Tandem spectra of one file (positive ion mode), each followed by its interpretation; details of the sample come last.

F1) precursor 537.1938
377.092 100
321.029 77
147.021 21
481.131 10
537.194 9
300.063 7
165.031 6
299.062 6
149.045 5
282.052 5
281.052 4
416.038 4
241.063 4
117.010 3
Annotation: Formula candidates: C19H38O15P+ (89% of fragment height). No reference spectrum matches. RT = 20.8 min

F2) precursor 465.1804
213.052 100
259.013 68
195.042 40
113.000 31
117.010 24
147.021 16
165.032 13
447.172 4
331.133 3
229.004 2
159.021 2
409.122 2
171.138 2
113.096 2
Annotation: Formula candidates: C20H35O8P2+ (98% of fragment height). The first would be C20H34O8P2 as [M+H]+. Assuming C20H35O8P2+: assigned ions: 259.013 C6H13O7P2+, 195.042 C6H12O5P+, 165.032 C5H10O4P+, 147.021 C5H8O3P+, 113.000 CH6O4P+. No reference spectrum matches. RT = 19.1 min

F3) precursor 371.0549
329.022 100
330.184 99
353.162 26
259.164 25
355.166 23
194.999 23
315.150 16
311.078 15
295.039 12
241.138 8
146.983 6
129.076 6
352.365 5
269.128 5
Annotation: Likely metal adduct ion. This scan alone may not settle the call. Estimated probability 0.76. RT = 18.8 min

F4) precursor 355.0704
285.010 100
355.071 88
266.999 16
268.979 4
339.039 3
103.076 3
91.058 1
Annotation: Likely siloxane background ion. Estimated probability 0.95. RT = 19.9 min

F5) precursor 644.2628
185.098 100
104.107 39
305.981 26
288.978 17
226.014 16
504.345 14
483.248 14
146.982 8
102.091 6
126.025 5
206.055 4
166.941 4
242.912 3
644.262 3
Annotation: Small ions: 104.107 C5H14NO+, 102.091 C5H12NO+. Commonly read as 104.107 (choline), though other structures fit. No formula scored well. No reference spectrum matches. RT = 18.8 min

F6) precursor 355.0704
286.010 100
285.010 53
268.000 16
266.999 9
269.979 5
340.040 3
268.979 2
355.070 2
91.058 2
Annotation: Likely siloxane background ion. This scan alone may not settle the call. Estimated probability 0.93. RT = 19.5 min

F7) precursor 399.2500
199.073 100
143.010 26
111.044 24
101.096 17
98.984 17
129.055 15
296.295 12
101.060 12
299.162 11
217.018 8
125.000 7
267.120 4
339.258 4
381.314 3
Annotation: Likely Tri(butoxyethyl)phosphate, CCCCOCCOP(=O)(OCCOCCCC)OCCOCCCC or a close isomer (C18H39O7P, [M+H]+). Class: Organic phosphoric acids and derivatives. Estimated probability 0.88. RT = 18.9 min.
Possible structures for C18H39O7P [M+H]+ (probability): Tri(butoxyethyl)phosphate, CCCCOCCOP(=O)(OCCOCCCC)OCCOCCCC: 0.44; other: 0.56
Peak assignments: m/z 299.162 C12H28O6P+ (C6H12O lost); m/z 199.073 C6H16O5P+; m/z 143.010 C2H8O5P+; m/z 129.055 C6H9O3+; m/z 125.000 C2H6O4P+; m/z 111.044 C6H7O2+; m/z 101.096 C6H13O+; m/z 101.060 C5H9O2+; m/z 98.984 H4O4P+

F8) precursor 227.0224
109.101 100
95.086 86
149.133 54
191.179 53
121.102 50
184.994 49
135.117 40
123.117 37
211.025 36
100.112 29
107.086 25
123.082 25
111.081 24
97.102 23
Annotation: No formula scored well. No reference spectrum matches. RT = 19.9 min

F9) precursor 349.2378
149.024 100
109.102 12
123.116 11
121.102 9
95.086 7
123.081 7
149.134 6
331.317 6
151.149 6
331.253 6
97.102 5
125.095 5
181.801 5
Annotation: Likely formula C21H32O4 ([M+H]+, ion C21H33O4+). Estimated probability 0.81. RT = 22.9 min.
Peak assignments: m/z 151.149 C11H19+ (C10H14O4 lost); m/z 149.134 C11H17+; m/z 149.024 C8H5O3+; m/z 123.116 C9H15+; m/z 123.081 C8H11O+; m/z 121.102 C9H13+; m/z 109.102 C8H13+; m/z 97.102 C7H13+; m/z 95.086 C7H11+

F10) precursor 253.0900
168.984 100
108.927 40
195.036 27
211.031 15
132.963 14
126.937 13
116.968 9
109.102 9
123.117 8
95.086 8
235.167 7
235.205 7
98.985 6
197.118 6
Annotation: Small ions: 123.117 C9H15+, 109.102 C8H13+, 95.086 C7H11+. No formula scored well. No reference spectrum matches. RT = 22.4 min

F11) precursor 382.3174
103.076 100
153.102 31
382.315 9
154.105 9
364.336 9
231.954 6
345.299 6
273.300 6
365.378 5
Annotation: Small ions: 153.102 C8H13N2O+, 103.076 C5H11O2+. Formula candidates: C20H40N5O2+ (50% of fragment height). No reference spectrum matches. RT = 20.3 min

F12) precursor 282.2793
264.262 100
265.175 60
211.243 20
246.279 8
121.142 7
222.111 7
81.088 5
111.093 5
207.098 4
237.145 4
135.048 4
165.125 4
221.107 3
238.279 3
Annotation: Best ion formula, uncertain: C18H36NO+. Much of the strong signal is not assigned to this ion. RT = 18.5 min

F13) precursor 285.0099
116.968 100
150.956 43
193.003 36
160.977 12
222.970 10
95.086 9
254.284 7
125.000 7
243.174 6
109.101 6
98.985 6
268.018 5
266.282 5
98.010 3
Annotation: Likely inorganic or metal-containing ion. Estimated probability 0.80. RT = 20.0 min

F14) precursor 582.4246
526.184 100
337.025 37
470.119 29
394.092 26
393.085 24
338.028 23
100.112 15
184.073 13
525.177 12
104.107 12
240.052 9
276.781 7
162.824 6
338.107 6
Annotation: Small ions: 104.107 C5H14NO+, 100.112 C6H14N+. No formula scored well. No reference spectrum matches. RT = 22.8 min

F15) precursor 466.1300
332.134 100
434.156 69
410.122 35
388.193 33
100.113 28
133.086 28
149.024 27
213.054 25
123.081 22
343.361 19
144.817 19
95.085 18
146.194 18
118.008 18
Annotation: Small ions: 133.086 C6H13O3+, 123.081 C8H11O+, 100.113 C6H14N+. Commonly read as 133.086 (polyethylene glycol unit), though other structures fit. No formula scored well. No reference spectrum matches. RT = 20.1 min

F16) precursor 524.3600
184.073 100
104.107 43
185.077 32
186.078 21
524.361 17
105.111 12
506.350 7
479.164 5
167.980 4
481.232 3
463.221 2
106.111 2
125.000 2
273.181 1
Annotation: Best ion formula, uncertain: C26H53NO7P+. Class: Glycerophospholipids. What was isolated is the M+2 isotope of that ion. Estimated probability 0.85. RT = 18.5 min

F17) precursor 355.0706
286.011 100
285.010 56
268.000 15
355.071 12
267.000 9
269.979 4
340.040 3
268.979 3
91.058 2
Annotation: Likely siloxane background ion. This scan alone may not settle the call. Estimated probability 0.93. RT = 21.0 min

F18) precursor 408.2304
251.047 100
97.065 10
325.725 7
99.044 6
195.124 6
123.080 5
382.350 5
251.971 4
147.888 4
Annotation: Likely Isodecyl diphenyl phosphate, CC(C)CCCCCCCOP(=O)(Oc1ccccc1)Oc1ccccc1 or a close isomer (C22H31O4P, [M+NH4]+). Estimated probability 0.76. RT = 18.7 min.
Possible structures for C22H31O4P [M+NH4]+ (probability): Isodecyl diphenyl phosphate, CC(C)CCCCCCCOP(=O)(Oc1ccccc1)Oc1ccccc1: 0.50; other: 0.50
Peak assignments: m/z 251.047 C12H12O4P+ (C10H23N lost); m/z 123.080 C8H11O+; m/z 97.065 C6H9O+

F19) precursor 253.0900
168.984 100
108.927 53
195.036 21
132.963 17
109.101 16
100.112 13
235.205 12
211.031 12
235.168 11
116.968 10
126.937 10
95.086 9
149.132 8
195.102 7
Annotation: Small ions: 109.101 C8H13+, 95.086 C7H11+. No formula scored well. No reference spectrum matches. RT = 18.6 min

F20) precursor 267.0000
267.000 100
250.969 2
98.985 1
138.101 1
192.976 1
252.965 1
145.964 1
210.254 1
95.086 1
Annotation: Likely inorganic or metal-containing ion. Estimated probability 0.65. RT = 19.3 min

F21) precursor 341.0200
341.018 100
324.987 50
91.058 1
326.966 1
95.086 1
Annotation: Likely inorganic or metal-containing ion. This scan alone may not settle the call. Estimated probability 0.76. RT = 19.9 min

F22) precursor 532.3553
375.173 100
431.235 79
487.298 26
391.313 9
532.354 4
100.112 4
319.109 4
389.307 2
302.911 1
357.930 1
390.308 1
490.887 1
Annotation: Mass differences fit C2H7N to 487.298. Formula candidates: C31H51NO4P+ (87% of fragment height). The first would be C31H50NO4P as [M+H]+. Assuming C31H51NO4P+: fragments: 487.298 C29H44O4P+, 431.235 C25H36O4P+, 375.173 C21H28O4P+. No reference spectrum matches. RT = 18.4 min

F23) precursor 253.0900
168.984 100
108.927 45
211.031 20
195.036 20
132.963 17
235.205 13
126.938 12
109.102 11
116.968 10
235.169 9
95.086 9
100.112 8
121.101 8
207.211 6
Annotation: Small ions: 109.102 C8H13+, 95.086 C7H11+. No formula scored well. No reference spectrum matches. RT = 20.2 min

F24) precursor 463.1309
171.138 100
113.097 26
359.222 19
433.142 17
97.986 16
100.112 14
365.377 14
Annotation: Small ions: 171.138 C10H19O2+, 113.097 C7H13O+, 100.112 C6H14N+. Formula candidates: C16H23N4O12+ (54% of fragment height). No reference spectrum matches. RT = 19.3 min

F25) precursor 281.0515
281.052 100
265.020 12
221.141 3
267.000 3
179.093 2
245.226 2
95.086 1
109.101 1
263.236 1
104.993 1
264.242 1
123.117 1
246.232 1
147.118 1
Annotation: No formula scored well. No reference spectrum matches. RT = 21.0 min

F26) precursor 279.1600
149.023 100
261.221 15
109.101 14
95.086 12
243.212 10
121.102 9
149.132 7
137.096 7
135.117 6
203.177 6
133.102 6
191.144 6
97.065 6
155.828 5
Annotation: Likely formula C16H22O4 ([M+H]+, ion C16H23O4+). This scan alone may not settle the call. Estimated probability 0.79. RT = 18.3 min.
Possible structures for C16H22O4 [M+H]+ (probability): Dibutyl phthalate, CCCCOC(=O)c1ccccc1C(=O)OCCCC: 0.27; Diisobutyl phthalate, CC(C)COC(=O)c1ccccc1C(=O)OCC(C)C: 0.05; other: 0.68
Peak assignments: m/z 191.144 C13H19O+ (C3H4O3 lost); m/z 149.132 C11H17+ (C5H6O4 lost); m/z 149.023 C8H5O3+ (C8H18O lost); m/z 137.096 C9H13O+ (C7H10O3 lost); m/z 135.117 C10H15+ (C6H8O4 lost); m/z 133.102 C10H13+ (C6H10O4 lost); m/z 121.102 C9H13+ (C7H10O4 lost); m/z 109.101 C8H13+ (C8H10O4 lost); m/z 97.065 C6H9O+ (C10H14O3 lost); m/z 95.086 C7H11+ (C9H12O4 lost)

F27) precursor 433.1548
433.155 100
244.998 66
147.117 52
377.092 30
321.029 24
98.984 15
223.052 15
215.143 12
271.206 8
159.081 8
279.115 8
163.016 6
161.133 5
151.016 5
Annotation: Mass differences fit C4H8 to 377.092. Small ions: 161.133 C12H17+, 147.117 C11H15+. No formula scored well. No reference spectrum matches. RT = 19.2 min

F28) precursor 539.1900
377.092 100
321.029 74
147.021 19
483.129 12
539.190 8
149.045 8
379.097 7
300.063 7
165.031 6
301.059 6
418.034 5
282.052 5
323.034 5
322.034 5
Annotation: Mass differences fit C4H8 to 483.129. Small ions: 149.045 C5H9O5+. No formula scored well. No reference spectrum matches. RT = 20.7 min

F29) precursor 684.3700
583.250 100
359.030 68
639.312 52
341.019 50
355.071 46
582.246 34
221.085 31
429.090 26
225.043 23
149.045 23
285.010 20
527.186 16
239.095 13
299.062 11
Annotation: Likely siloxane background ion. Estimated probability 0.95. RT = 21.4 min

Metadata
Organism: Mus musculus
MS platform: LTQ Orbitrap Velos
Preparation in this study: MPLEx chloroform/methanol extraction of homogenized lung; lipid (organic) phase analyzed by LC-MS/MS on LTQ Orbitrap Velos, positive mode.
Time: 2 days
Method: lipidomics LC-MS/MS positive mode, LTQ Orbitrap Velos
Material: lung
Dataset: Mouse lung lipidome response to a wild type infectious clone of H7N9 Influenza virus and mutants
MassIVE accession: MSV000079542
